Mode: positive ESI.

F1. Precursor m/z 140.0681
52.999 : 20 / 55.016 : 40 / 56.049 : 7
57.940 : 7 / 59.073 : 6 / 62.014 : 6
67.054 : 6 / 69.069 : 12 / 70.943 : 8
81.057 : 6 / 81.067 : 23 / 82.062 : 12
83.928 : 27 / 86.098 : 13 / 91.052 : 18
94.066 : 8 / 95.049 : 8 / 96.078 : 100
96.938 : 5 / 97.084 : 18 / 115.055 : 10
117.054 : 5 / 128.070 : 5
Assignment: Neutral losses: CO2 to 96.078. Ion formula probably C5H11NNaO2+. This scan alone may not settle the call. RT = 1.4 min.
Ranked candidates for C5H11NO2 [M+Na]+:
- VALINE, CC(C)C(N)C(=O)O: 0.10
- something else: 0.90

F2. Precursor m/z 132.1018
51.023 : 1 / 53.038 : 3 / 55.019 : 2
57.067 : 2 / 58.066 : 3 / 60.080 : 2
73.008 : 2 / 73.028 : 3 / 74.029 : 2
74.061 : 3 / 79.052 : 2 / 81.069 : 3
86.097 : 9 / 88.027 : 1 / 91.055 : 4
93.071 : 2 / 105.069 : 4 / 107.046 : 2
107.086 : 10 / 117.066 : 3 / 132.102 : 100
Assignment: Neutral losses: CH2O2 to 86.097, C3H9N to 73.028. Ion formula probably C6H14NO2+. RT = 1.4 min

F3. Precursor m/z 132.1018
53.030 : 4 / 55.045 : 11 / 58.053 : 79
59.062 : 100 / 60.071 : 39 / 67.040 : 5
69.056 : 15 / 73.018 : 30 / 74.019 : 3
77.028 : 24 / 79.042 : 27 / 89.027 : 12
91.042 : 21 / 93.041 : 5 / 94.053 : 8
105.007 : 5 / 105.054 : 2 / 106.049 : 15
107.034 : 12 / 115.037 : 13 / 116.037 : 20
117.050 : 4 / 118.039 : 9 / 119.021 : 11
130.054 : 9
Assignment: Ion formula probably C6H14NO2+. Much of the strong signal is not assigned to this ion. RT = 1.5 min

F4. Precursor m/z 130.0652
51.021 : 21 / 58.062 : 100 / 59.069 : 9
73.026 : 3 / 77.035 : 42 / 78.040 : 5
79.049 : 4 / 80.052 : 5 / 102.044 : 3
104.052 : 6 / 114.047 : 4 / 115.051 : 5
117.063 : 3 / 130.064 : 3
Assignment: The ion is C9H8N+. This scan alone may not settle the call. Much of the strong signal is not assigned to this ion. RT = 1.5 min

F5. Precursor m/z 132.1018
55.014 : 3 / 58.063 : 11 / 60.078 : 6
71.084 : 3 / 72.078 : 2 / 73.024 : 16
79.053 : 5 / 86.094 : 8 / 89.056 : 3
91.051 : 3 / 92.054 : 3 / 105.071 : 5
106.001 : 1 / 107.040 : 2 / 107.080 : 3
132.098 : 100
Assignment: By mass alone: 71.084 C5H11+. RT = 1.5 min

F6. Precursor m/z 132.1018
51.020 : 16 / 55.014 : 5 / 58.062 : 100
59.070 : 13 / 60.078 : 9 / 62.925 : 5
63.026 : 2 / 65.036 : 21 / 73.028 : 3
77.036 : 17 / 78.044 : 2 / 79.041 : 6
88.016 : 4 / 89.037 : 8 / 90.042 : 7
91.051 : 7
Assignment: Ion formula probably C6H14NO2+. This scan alone may not settle the call. Much of the strong signal is not assigned to this ion. RT = 1.5 min

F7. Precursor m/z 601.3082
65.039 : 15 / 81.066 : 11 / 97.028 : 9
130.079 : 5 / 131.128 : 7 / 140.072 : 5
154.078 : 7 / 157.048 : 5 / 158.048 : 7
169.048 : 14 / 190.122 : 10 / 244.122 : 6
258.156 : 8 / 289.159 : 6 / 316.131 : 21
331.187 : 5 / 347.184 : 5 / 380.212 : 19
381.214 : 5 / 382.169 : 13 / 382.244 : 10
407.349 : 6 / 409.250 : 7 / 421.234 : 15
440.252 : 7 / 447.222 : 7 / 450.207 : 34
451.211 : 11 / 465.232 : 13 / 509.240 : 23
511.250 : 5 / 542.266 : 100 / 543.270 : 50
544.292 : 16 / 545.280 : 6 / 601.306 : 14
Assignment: By mass alone: 131.128 C5H15N4+, 65.039 C5H5+. RT = 1.5 min

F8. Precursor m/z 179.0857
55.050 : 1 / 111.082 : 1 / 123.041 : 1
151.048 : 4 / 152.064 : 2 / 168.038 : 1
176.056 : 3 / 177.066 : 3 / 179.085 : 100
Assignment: The ion is C14H11+. This scan alone may not settle the call. RT = 1.6 min

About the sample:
Sample origin: Antarctic bacteria
MS platform: Agilent QTOF
Study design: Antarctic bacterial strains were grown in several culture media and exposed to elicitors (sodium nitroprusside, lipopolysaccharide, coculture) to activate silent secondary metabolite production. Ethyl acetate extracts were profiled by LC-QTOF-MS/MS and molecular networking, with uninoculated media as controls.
Medium: SCA
Treatment: untreated control
Title: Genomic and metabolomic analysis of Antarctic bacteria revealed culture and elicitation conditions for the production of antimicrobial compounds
